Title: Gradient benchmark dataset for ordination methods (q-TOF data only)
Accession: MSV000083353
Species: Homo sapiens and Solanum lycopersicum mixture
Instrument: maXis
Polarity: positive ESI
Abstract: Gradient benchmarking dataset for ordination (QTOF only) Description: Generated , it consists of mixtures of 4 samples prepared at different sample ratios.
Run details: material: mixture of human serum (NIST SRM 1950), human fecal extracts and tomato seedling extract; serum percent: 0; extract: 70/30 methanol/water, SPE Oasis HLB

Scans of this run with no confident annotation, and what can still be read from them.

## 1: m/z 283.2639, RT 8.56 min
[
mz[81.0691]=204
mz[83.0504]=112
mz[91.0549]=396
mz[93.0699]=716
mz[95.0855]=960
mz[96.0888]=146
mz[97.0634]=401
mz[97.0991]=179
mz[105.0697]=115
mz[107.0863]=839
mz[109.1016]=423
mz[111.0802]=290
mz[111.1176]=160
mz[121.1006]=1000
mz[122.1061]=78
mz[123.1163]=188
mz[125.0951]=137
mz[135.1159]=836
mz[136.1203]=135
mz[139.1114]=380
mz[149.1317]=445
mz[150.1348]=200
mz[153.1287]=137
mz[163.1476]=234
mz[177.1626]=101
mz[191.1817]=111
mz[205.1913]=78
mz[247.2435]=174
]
Likely formula C18H34O2 ([M+H]+, ion C18H35O2+). Likely class: Fatty Acyls. (p = 0.86).
Peak assignments: 81.0691 = C6H9+; 91.0549 = C7H7+; 93.0699 = C7H9+; 95.0855 = C7H11+; 105.0697 = C8H9+; 107.0863 = C8H11+; 109.1016 = C8H13+; 111.0802 = C7H11O+; 111.1176 = C8H15+; 121.1006 = C9H13+; 123.1163 = C9H15+; 135.1159 = C10H15+; 139.1114 = C9H15O+; 149.1317 = C11H17+; 247.2435 = C18H31+

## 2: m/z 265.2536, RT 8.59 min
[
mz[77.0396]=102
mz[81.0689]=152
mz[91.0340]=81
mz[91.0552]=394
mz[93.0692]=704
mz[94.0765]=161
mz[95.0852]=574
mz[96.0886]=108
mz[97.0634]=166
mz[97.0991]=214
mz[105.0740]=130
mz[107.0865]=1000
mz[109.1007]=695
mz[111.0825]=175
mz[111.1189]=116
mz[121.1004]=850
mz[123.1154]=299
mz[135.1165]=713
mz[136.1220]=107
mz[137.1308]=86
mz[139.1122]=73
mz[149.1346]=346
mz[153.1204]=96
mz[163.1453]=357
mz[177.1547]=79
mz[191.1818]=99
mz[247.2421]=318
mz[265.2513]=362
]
The ion is C18H33O+. A better scan would help confirm this. (p = 0.97).
Peak assignments: 77.0396 = C6H5+; 91.0552 = C7H7+; 93.0692 = C7H9+; 95.0852 = C7H11+; 107.0865 = C8H11+; 109.1007 = C8H13+; 121.1004 = C9H13+; 135.1165 = C10H15+; 139.1122 = C9H15O+; 247.2421 = C18H31+; 265.2513 = C18H33O+ (precursor)

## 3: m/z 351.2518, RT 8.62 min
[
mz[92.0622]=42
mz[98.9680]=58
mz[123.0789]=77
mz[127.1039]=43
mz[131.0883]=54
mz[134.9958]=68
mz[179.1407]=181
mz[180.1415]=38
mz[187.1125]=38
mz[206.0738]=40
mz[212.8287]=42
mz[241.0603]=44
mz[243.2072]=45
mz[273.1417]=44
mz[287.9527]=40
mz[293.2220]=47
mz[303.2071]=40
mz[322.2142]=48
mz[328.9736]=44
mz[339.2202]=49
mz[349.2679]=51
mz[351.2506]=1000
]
The ion is C19H36NaO4+. This ion alone may not settle the call.

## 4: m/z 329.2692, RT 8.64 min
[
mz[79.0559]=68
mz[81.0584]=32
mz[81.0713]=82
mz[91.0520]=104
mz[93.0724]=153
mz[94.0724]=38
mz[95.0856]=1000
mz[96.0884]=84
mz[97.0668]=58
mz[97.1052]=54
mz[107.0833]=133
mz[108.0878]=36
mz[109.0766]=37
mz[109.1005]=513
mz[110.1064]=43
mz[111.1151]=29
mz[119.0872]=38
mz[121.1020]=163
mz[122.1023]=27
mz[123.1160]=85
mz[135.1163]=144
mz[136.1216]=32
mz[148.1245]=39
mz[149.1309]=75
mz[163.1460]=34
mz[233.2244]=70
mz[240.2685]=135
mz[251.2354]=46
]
[M+H]+ of C19H36O4; a weak lead is Avocadene 1-acetate, C=CCCCCCCCCCCCC(O)CC(O)COC(C)=O or something close to it. Likely class: Fatty Acyls. A better scan would help confirm this. (p = 0.62).
Ranked candidates for C19H36O4 [M+H]+: Avocadene 1-acetate, C=CCCCCCCCCCCCC(O)CC(O)COC(C)=O: 0.62; [(3R,5R)-1,3-dihydroxyheptadec-16-en-5-yl] acetate, C=CCCCCCCCCCCC(CC(O)CCO)OC(C)=O: 0.06; 3,5-dihydroxyheptadec-16-enyl acetate, C=CCCCCCCCCCCC(O)CC(O)CCOC(C)=O: 0.05; 1,5-dihydroxyheptadec-16-en-3-yl acetate, C=CCCCCCCCCCCC(O)CC(CCO)OC(C)=O: 0.03; none of these: 0.24
Peak assignments: 95.0856 = C7H11+; 109.1005 = C8H13+; 121.1020 = C9H13+; 123.1160 = C9H15+; 135.1163 = C10H15+

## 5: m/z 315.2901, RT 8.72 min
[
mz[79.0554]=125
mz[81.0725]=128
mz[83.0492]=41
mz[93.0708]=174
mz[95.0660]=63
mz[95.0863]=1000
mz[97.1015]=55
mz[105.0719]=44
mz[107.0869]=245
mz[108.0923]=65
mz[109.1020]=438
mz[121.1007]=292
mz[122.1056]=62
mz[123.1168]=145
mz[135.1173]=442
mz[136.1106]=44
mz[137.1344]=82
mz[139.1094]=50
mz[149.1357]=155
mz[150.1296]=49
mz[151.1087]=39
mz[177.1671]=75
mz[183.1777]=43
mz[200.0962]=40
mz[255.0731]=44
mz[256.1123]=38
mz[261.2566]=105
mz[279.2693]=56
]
Ion formula probably C19H39O3+. This ion alone may not settle the call. (p = 0.64).
Peak assignments: 83.0492 = C5H7O+; 93.0708 = C7H9+; 95.0863 = C7H11+; 97.1015 = C7H13+; 109.1020 = C8H13+; 121.1007 = C9H13+; 123.1168 = C9H15+; 135.1173 = C10H15+; 279.2693 = C19H35O+

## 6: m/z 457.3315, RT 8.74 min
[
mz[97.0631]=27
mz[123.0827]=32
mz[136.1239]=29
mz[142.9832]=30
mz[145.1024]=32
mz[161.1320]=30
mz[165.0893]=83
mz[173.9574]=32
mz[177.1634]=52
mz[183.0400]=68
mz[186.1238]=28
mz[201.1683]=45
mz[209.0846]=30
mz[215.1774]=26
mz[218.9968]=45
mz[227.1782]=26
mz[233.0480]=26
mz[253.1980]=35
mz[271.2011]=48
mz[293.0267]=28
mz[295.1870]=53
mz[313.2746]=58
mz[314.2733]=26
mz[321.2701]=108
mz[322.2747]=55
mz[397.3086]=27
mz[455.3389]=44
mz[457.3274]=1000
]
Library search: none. No formula scored well. Neutral losses: C2H4O2 to 397.3086. Low-mass fragments fit 161.1320 C12H17+.

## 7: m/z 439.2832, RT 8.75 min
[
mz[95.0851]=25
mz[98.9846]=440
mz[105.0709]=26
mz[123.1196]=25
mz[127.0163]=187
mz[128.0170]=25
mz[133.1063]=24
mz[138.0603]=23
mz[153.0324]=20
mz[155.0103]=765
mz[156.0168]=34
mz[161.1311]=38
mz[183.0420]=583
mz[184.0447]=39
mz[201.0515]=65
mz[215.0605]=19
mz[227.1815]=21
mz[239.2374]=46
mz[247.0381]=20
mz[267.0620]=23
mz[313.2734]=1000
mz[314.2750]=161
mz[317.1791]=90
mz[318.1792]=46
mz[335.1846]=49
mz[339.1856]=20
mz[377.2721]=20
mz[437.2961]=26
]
[M+H]+ of C21H43O7P; a weak lead is CCCCCCCCCCCCCCCC(=O)OCC(O)COP(=O)(O)OCC or something close to it. (p = 0.53).
Ranked candidates for C21H43O7P [M+H]+: CCCCCCCCCCCCCCCC(=O)OCC(O)COP(=O)(O)OCC: 0.39; CCCCCCCCCCCCCCCC(=O)OCC(O)COP(=O)(OC)OC: 0.07; none of these: 0.54
Peak assignments: 98.9846 = H4O4P+; 127.0163 = C2H8O4P+; 155.0103 = C3H8O5P+; 183.0420 = C5H12O5P+; 201.0515 = C5H14O6P+; 239.2374 = C16H31O+; 313.2734 = C19H37O3+

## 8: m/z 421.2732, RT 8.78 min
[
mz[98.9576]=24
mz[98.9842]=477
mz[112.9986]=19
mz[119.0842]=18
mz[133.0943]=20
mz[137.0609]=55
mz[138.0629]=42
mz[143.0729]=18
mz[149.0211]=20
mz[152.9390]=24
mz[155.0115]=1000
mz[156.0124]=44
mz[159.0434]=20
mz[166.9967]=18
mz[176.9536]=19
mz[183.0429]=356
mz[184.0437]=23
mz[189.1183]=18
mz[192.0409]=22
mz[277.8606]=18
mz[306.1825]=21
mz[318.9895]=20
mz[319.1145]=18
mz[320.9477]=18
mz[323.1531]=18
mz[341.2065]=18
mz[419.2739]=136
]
Ion formula probably C21H42O6P+. A better scan would help confirm this. (p = 0.74).
Ranked candidates for C21H41O6P [M+H]+: CPA(18:0/0:0), CCCCCCCCCCCCCCCCCC(=O)OCC1COP(=O)(O)O1: 0.22; CCCCCCCC=CCCCCCCCCC1OCC(COP(=O)(O)O)O1: 0.06; CCCCCCCCC=CCCCCCCCC1OCC(COP(=O)(O)O)O1: 0.05; CCCCCCCCCCCCCCCC(=O)OC=CCOP(=O)(O)OCC: 0.03; none of these: 0.64
Peak assignments: 98.9842 = H4O4P+; 155.0115 = C3H8O5P+

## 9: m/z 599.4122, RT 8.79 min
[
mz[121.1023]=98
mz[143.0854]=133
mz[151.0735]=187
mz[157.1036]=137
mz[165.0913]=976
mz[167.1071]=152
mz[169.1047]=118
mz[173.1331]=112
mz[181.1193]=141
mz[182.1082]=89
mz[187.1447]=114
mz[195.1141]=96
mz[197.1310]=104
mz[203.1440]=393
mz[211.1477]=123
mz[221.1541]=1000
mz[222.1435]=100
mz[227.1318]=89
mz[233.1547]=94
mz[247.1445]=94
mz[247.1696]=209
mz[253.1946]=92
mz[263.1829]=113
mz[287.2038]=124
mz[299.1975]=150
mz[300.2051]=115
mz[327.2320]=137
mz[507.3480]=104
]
Ion formula probably C40H55O4+. Likely class: Prenol lipids. (p = 0.53).
Peak assignments: 143.0854 = C11H11+; 165.0913 = C10H13O2+; 167.1071 = C10H15O2+; 173.1331 = C13H17+; 203.1440 = C14H19O+; 211.1477 = C16H19+; 221.1541 = C14H21O2+; 233.1547 = C15H21O2+; 247.1696 = C16H23O2+; 253.1946 = C19H25+; 327.2320 = C22H31O2+; 507.3480 = C33H47O4+

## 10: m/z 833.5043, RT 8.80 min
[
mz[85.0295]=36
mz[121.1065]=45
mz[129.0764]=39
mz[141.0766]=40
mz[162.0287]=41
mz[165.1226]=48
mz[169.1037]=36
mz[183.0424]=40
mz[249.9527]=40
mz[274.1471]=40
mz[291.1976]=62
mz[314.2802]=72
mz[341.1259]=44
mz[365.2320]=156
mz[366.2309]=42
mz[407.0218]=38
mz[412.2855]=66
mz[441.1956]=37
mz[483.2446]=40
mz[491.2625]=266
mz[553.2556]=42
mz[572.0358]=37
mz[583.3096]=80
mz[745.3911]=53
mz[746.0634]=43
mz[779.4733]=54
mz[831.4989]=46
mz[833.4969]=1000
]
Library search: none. No formula scored well. Neutral losses: 3 H2O to 779.4733. Low-mass fragments fit 141.0766 C5H9N4O+.

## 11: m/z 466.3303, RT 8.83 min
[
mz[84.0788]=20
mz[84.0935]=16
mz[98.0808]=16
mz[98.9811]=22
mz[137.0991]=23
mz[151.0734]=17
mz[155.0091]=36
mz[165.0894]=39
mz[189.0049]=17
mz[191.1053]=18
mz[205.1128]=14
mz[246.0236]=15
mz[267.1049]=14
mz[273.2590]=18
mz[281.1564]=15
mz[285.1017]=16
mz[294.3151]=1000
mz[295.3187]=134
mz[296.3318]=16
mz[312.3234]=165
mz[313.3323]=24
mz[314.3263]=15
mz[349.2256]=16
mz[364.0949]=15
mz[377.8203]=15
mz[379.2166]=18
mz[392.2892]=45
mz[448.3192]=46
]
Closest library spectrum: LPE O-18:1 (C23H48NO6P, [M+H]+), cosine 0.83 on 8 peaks; too weak to name it. Candidate ion formulas, none certain: C25H44N3O5+ (63% of fragment height). Top candidate: [M+H]+ of C25H43N3O5. If C25H44N3O5+: main product ions: 448.3192 C25H42N3O4+, 392.2892 C22H38N3O3+, 294.3151 C20H40N+.

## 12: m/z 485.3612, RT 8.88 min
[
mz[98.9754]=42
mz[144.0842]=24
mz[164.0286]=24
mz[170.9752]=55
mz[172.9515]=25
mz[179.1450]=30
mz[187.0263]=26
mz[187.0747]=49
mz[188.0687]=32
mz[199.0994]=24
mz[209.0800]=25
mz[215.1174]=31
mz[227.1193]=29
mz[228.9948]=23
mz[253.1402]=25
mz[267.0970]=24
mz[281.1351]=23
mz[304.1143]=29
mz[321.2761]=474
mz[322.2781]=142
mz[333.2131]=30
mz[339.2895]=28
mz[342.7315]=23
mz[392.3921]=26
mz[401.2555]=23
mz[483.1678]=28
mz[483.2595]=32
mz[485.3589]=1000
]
Likely formula C29H50O4 ([M+Na]+, ion C29H50NaO4+). Likely class: Prenol lipids. This ion alone may not settle the call. (p = 0.88).
Peak assignments: 187.0747 = C12H11O2+; 209.0800 = C11H13O4+; 253.1402 = C12H22NaO4+; 321.2761 = C19H38NaO2+; 339.2895 = C21H39O3+; 485.3589 = C29H50NaO4+ (precursor)

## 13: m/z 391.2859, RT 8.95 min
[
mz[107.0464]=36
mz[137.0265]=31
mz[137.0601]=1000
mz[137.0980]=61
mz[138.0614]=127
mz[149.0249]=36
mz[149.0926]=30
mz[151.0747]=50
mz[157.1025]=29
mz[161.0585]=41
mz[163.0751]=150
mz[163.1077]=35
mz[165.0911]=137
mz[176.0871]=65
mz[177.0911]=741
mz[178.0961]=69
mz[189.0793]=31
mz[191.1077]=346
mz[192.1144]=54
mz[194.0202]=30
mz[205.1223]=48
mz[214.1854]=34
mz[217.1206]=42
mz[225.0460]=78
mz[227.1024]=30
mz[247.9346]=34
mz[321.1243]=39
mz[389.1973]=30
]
Likely formula C24H38O4 ([M+H]+, ion C24H39O4+). (p = 0.79).
Peak assignments: 137.0601 = C8H9O2+; 151.0747 = C9H11O2+; 163.0751 = C10H11O2+; 165.0911 = C10H13O2+; 177.0911 = C11H13O2+; 191.1077 = C12H15O2+; 205.1223 = C13H17O2+

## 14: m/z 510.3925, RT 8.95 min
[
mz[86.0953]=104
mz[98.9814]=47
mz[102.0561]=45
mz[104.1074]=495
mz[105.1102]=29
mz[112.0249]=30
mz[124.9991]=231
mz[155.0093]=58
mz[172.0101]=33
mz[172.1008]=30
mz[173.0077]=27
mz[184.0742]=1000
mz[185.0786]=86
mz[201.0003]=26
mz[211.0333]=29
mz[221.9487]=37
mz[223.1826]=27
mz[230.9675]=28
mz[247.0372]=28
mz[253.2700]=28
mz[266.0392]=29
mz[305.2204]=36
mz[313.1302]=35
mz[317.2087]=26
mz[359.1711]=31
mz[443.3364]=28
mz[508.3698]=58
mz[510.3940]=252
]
A weak lead: LPC O-18:0, C26H56NO6P, [M+H]+. A better scan would help confirm this. (p = 0.54).
Peak assignments: 104.1074 = C5H14NO+; 124.9991 = C2H6O4P+; 184.0742 = C5H15NO4P+; 510.3940 = C26H57NO6P+ (precursor)

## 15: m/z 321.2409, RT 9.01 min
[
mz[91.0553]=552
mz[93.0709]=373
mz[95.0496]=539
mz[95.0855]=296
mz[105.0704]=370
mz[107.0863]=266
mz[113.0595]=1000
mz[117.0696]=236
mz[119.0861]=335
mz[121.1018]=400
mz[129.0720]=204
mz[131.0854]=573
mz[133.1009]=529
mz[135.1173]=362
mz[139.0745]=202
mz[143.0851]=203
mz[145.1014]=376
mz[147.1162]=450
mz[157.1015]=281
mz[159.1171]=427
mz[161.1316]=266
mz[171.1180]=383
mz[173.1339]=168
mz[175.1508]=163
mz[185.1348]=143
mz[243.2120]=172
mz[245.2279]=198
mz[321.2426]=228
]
Ion formula probably C18H34NaO3+. A better scan would help confirm this. (p = 0.89).
Peak assignments: 93.0709 = C7H9+; 95.0496 = C6H7O+; 95.0855 = C7H11+; 105.0704 = C8H9+; 107.0863 = C8H11+; 113.0595 = C6H9O2+; 117.0696 = C9H9+; 119.0861 = C9H11+; 121.1018 = C9H13+; 131.0854 = C10H11+; 133.1009 = C10H13+; 135.1173 = C10H15+; 139.0745 = C8H11O2+; 145.1014 = C11H13+; 147.1162 = C11H15+; 159.1171 = C12H15+; 161.1316 = C12H17+; 243.2120 = C18H27+; 321.2426 = C18H34NaO3+ (precursor)

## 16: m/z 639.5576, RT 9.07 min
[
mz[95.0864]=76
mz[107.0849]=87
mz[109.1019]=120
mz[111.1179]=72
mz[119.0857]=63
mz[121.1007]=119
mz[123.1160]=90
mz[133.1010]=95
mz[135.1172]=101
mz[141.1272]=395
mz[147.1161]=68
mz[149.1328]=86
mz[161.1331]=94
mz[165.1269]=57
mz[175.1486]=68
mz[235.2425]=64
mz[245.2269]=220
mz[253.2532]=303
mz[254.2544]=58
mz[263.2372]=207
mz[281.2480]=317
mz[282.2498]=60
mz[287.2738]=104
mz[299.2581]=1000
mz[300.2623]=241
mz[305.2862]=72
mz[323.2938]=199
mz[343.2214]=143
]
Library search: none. Candidate ion formulas, none certain: C39H75O6+ (83% of fragment height). Top candidate: [M+H]+ of C39H74O6. If C39H75O6+: fragments: 323.2938 C21H39O2+, 299.2581 C18H35O3+, 287.2738 C21H35+, 281.2480 C18H33O2+, 263.2372 C18H31O+, 253.2532 C17H33O+, 245.2269 C18H29+, 235.2425 C17H31+, 175.1486 C13H19+, 165.1269 C11H17O+, 161.1331 C12H17+, 149.1328 C11H17+, 147.1161 C11H15+, 141.1272 C9H17O+, 135.1172 C10H15+, 133.1010 C10H13+, 123.1160 C9H15+, 121.1007 C9H13+, 119.0857 C9H11+, 111.1179 C8H15+, 109.1019 C8H13+, 107.0849 C8H11+, 95.0864 C7H11+.

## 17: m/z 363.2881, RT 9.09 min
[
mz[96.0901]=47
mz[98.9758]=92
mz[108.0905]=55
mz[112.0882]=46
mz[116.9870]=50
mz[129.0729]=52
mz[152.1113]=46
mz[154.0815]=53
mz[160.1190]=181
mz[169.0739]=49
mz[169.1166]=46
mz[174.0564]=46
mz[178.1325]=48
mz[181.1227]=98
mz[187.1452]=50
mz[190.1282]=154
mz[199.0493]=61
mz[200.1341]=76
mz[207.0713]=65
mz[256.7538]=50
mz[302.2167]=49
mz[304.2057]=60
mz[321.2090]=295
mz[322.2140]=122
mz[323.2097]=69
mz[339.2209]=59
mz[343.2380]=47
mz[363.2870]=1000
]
The ion is C21H40NaO3+. This ion alone may not settle the call.

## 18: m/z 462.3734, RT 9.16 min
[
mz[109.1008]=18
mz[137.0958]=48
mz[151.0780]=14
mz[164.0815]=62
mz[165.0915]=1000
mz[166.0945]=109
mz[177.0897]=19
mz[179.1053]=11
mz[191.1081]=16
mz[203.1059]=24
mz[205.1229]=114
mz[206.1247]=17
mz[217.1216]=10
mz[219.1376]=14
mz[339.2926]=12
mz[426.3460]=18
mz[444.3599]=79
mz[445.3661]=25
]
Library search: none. Candidate ion formulas, none certain: C25H53NO4P+ (66% of fragment height). Top candidate: [M+H]+ of C25H52NO4P. If C25H53NO4P+: assigned ions: 444.3599 C25H51NO3P+, 137.0958 C9H13O+.

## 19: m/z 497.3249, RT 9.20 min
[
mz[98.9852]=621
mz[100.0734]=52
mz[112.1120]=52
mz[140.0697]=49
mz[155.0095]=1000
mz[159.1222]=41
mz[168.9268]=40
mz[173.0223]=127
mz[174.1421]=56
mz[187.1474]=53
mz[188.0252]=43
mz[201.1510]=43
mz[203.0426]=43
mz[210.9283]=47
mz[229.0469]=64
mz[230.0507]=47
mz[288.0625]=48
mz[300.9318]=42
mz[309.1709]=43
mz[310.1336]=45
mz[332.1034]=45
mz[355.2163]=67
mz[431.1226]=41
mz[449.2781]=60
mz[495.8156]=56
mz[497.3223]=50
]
Likely the lipid LPG O-18:1 (C24H49O8P, [M+H]+). A better scan would help confirm this. (p = 0.88).
Peak assignments: 98.9852 = H4O4P+; 155.0095 = C3H8O5P+; 187.1474 = C14H19+; 229.0469 = C6H14O7P+; 497.3223 = C24H50O8P+ (precursor)
